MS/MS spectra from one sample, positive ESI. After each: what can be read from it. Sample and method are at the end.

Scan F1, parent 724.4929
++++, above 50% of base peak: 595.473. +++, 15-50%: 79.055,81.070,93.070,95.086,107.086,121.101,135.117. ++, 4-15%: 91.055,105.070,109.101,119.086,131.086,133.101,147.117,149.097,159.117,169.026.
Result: Likely CCC=CCC=CCC=CCCCCCCCC(=O)OCC(COP(=O)(O)OC)OC(=O)CCCCCCCC=CCC=CCC=CCC or a close isomer (C40H67O8P, [M+NH4]+). Retention time: 7.0 min.
Chance of each structure for C40H67O8P [M+NH4]+: CCC=CCC=CCC=CCCCCCCCC(=O)OCC(COP(=O)(O)OC)OC(=O)CCCCCCCC=CCC=CCC=CCC: 79% | none of these: 21%
Assigned peaks: 79.055 = C6H7+ | 81.070 = C6H9+ | 91.055 = C7H7+ | 93.070 = C7H9+ | 95.086 = C7H11+ | 105.070 = C8H9+ | 107.086 = C8H11+ | 109.101 = C8H13+ | 119.086 = C9H11+ | 121.101 = C9H13+ | 131.086 = C10H11+ | 133.101 = C10H13+ | 135.117 = C10H15+ | 147.117 = C11H15+ | 149.097 = C10H13O+ | 159.117 = C12H15+ | 169.026 = C4H10O5P+

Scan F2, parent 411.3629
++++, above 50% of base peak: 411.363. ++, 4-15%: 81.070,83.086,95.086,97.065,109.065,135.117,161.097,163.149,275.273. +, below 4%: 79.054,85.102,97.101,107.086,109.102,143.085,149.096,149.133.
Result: Likely formula C29H46O ([M+H]+, ion C29H47O+). Likely class: Steroids and steroid derivatives. Retention time: 7.3 min.
Chance of each structure for C29H46O [M+H]+: Stigmasta-4,6-dien-3-one, CCC(CCC(C)C1CCC2C3C=CC4=CC(=O)CCC4(C)C3CCC12C)C(C)C: 40% | Stigmasta-3,5-dien-7-one, CCC(CCC(C)C1CCC2C3C(=O)C=C4C=CCCC4(C)C3CCC12C)C(C)C: 6% | CCC(CCC(C)C1CCC2C3CC(=O)C4=CC=CCC4(C)C3CCC12C)C(C)C: 4% | none of these: 50%
Assigned peaks: 79.054 = C6H7+ | 81.070 = C6H9+ | 83.086 = C6H11+ | 85.102 = C6H13+ | 95.086 = C7H11+ | 97.065 = C6H9O+ | 97.101 = C7H13+ | 107.086 = C8H11+ | 109.065 = C7H9O+ | 109.102 = C8H13+ | 135.117 = C10H15+ | 143.085 = C11H11+ | 149.096 = C10H13O+ | 149.133 = C11H17+ | 161.097 = C11H13O+ | 163.149 = C12H19+ | 275.273 = C20H35+ (loss of C9H12O) | 411.363 = C29H47O+ (precursor)

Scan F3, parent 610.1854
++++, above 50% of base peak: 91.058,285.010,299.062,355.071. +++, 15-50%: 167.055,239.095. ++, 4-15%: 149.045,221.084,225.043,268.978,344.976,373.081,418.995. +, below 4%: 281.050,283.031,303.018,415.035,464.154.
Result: Reads as siloxane background ion. Retention time: 7.3 min.

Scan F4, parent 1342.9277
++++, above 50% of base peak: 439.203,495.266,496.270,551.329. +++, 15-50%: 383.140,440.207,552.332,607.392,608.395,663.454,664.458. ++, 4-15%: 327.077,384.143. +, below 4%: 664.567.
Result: Best ion formula, uncertain: C84H130NO8P2+. Another ion of the same compound would help confirm this. Some main peaks are unassigned, so the spectrum may be mixed. Retention time: 7.6 min.

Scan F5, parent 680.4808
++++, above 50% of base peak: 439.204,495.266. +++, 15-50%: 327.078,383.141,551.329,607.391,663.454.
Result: [M+NH4]+ of C42H63O4P, probably Tris(2,4-di-tert-butylphenyl)phosphate, CC(C)(C)c1ccc(OP(=O)(Oc2ccc(C(C)(C)C)cc2C(C)(C)C)Oc2ccc(C(C)(C)C)cc2C(C)(C)C)c(C(C)(C)C)c1. Retention time: 7.6 min.
Chance of each structure for C42H63O4P [M+NH4]+: Tris(2,4-di-tert-butylphenyl)phosphate, CC(C)(C)c1ccc(OP(=O)(Oc2ccc(C(C)(C)C)cc2C(C)(C)C)Oc2ccc(C(C)(C)C)cc2C(C)(C)C)c(C(C)(C)C)c1: 84% | none of these: 16%
Assigned peaks: 327.078 = C18H16O4P+ | 383.141 = C22H24O4P+ | 439.204 = C26H32O4P+ | 495.266 = C30H40O4P+ (loss of C12H27N) | 551.329 = C34H48O4P+ (loss of C8H19N) | 607.391 = C38H56O4P+ (loss of C4H11N) | 663.454 = C42H64O4P+ (loss of NH3)

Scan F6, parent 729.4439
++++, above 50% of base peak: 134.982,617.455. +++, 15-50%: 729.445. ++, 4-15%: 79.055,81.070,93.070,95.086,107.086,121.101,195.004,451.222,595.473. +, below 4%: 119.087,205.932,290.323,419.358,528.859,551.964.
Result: [M+Na]+ of C40H67O8P; a weak lead is CCC=CCC=CCC=CCCCCCCCC(=O)OCC(COP(=O)(O)OC)OC(=O)CCCCCCCC=CCC=CCC=CCC or something close to it. This scan alone may not settle the call. Retention time: 7.7 min.
Chance of each structure for C40H67O8P [M+Na]+: CCC=CCC=CCC=CCCCCCCCC(=O)OCC(COP(=O)(O)OC)OC(=O)CCCCCCCC=CCC=CCC=CCC: 23% | CCC=CCC=CCC=CCC=CCCCCCCC(=O)OC(COC(=O)CCCCCCCC=CCC=CCCC)COP(=O)(O)OC: 3% | none of these: 74%
Assigned peaks: 79.055 = C6H7+ | 81.070 = C6H9+ | 93.070 = C7H9+ | 95.086 = C7H11+ | 107.086 = C8H11+ | 121.101 = C9H13+ | 134.982 = CH5NaO4P+ | 195.004 = C3H9NaO6P+ | 729.445 = C40H67NaO8P+ (precursor)

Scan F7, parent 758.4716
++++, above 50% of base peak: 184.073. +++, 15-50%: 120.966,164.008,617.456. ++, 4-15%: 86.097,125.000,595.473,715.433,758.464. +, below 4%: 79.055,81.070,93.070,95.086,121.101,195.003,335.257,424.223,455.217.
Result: Best ion formula, uncertain: C41H70NNaO8P+. Another ion of the same compound would help confirm this. Retention time: 7.7 min.
Assigned peaks: 86.097 = C5H12N+ | 164.008 = C2H8NNaO4P+ | 715.433 = C39H65NaO8P+ (loss of C2H5N)

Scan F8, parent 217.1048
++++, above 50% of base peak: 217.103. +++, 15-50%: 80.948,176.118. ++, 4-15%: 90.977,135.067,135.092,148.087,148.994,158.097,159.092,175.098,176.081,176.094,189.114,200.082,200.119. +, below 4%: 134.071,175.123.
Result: Small ions: 135.092 C8H11N2+. Retention time: 7.7 min.

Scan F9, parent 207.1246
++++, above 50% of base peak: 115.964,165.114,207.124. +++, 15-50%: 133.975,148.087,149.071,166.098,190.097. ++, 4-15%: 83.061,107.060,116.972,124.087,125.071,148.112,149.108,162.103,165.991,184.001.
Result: Composition C10H15N4O+; not identified further. Retention time: 7.7 min.
Assigned peaks: 83.061 = C4H7N2+ (loss of C6H8N2O) | 107.060 = C6H7N2+ (loss of C4H8N2O) | 124.087 = C6H10N3+ (loss of C4H5NO) | 125.071 = C6H9N2O+ (loss of C4H6N2) | 148.087 = C8H10N3+ (loss of C2H5NO) | 149.071 = C8H9N2O+ (loss of C2H6N2) | 149.108 = C9H13N2+ (loss of CH2N2O) | 162.103 = C9H12N3+ (loss of CH3NO) | 165.114 = C8H13N4+ (loss of C2H2O) | 166.098 = C8H12N3O+ (loss of C2H3N) | 190.097 = C10H12N3O+ (loss of NH3) | 207.124 = C10H15N4O+ (precursor)

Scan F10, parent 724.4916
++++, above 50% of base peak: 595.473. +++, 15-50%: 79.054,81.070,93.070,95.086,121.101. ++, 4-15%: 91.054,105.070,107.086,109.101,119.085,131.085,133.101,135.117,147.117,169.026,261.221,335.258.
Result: Best ion formula, uncertain: C40H71NO8P+. Retention time: 7.7 min.
Assigned peaks: 79.054 = C6H7+ | 81.070 = C6H9+ | 91.054 = C7H7+ | 93.070 = C7H9+ | 95.086 = C7H11+ | 105.070 = C8H9+ | 107.086 = C8H11+ | 109.101 = C8H13+ | 119.085 = C9H11+ | 121.101 = C9H13+ | 131.085 = C10H11+ | 133.101 = C10H13+ | 135.117 = C10H15+ | 147.117 = C11H15+ | 169.026 = C4H10O5P+ | 261.221 = C18H29O+ | 335.258 = C21H35O3+

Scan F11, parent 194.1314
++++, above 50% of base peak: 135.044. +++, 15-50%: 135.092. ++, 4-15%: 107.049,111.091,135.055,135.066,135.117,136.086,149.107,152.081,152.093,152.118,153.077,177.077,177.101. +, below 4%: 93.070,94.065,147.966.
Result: Candidate ion formulas, none certain: C8H21NO2P+ (33% of fragment height). Small ions: 135.117 C10H15+. Retention time: 7.7 min.

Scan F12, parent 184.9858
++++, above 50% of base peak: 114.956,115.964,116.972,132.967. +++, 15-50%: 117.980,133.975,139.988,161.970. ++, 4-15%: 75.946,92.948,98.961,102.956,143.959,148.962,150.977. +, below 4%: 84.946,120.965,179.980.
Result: Reads as inorganic or metal-containing ion. Retention time: 7.7 min.

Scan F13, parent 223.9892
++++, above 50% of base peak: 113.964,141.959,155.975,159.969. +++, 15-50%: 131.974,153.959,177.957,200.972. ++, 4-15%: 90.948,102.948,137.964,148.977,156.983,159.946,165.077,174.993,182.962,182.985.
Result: Reads as inorganic or metal-containing ion. Retention time: 7.7 min.

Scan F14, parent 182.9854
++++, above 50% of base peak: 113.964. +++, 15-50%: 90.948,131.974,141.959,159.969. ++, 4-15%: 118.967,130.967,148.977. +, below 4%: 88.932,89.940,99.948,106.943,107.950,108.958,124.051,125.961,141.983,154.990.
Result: Reads as inorganic or metal-containing ion. Retention time: 7.7 min.

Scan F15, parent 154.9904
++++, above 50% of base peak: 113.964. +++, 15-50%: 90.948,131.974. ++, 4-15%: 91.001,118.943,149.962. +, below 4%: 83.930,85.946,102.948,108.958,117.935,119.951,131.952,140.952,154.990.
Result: Reads as inorganic or metal-containing ion. Retention time: 7.7 min.

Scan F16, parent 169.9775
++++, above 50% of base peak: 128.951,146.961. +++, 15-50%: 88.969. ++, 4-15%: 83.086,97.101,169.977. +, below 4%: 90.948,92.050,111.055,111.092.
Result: Reads as inorganic or metal-containing ion. Retention time: 7.7 min.

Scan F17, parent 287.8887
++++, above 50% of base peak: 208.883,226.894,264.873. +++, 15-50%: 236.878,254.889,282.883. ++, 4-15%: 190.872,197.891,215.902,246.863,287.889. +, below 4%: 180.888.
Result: Reads as inorganic or metal-containing ion. Retention time: 7.8 min.

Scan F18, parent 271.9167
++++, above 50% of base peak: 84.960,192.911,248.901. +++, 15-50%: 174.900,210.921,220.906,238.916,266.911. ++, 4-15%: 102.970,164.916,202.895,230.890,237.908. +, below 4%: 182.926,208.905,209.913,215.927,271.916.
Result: Reads as inorganic or metal-containing ion. Retention time: 7.8 min.

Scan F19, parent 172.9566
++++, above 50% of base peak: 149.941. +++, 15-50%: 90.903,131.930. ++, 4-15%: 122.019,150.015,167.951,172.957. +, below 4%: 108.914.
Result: Reads as inorganic or metal-containing ion. Retention time: 7.8 min.

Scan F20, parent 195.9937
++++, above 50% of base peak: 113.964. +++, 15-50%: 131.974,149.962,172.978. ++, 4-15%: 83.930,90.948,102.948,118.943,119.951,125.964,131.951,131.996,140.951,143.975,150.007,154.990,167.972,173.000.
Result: Reads as inorganic or metal-containing ion. Retention time: 7.8 min.

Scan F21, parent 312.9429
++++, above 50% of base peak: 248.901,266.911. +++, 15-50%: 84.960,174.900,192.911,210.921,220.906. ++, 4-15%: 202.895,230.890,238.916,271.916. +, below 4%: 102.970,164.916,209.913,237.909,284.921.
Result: Reads as inorganic or metal-containing ion. Retention time: 7.8 min.

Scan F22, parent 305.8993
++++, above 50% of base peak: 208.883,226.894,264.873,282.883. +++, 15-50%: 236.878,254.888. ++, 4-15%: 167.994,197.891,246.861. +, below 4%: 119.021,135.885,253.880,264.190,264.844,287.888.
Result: Reads as inorganic or metal-containing ion. Retention time: 7.8 min.

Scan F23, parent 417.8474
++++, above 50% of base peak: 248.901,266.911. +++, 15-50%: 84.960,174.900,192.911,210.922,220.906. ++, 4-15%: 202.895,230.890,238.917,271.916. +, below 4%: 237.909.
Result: Reads as inorganic or metal-containing ion. Retention time: 7.8 min.

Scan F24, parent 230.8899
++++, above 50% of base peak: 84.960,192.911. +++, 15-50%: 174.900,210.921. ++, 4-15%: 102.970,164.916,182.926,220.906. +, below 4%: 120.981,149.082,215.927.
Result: Reads as inorganic or metal-containing ion. Retention time: 7.8 min.

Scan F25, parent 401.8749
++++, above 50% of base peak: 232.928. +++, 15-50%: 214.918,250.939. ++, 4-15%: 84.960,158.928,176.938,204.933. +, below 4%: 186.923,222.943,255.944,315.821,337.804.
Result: Reads as inorganic or metal-containing ion. Retention time: 7.8 min.

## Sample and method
Species: Cucumis melo
Acquired on: Q Exactive
This injection: material: root; treatment: Pseudomonas 1606
Project: bacterized plants
Tags: Bacterized plants
Accession: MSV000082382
